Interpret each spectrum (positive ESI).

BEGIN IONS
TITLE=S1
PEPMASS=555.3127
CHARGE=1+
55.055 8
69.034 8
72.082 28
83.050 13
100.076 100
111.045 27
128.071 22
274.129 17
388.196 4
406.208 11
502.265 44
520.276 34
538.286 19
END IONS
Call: By mass alone: 128.071 C6H10NO2+, 111.045 C6H7O2+, 100.076 C5H10NO+, 83.050 C5H7O+. No confident formula. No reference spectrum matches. RT = 184 s

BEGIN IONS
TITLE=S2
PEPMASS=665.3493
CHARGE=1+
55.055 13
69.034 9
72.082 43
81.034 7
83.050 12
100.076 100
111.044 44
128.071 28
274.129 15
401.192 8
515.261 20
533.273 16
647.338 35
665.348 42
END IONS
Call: By mass alone: 128.071 C6H10NO2+, 111.044 C6H7O2+, 100.076 C5H10NO+. No confident formula. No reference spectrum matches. RT = 208 s

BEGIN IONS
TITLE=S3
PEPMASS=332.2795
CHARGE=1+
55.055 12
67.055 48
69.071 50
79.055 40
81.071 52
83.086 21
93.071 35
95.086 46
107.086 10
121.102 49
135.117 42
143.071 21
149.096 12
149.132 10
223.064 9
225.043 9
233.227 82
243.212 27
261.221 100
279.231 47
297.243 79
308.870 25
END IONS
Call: By mass alone: 121.102 C9H13+, 107.086 C8H11+. No confident formula. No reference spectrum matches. RT = 253 s

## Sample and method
Source: Cladosporium cladosporioides
MS platform: Q Exactive Plus
Study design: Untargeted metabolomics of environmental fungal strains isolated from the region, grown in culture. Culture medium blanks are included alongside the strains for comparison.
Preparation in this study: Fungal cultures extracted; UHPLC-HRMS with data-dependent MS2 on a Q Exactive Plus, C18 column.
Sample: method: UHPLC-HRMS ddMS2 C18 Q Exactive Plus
Data set: environmental fungi dataset 01
Accession: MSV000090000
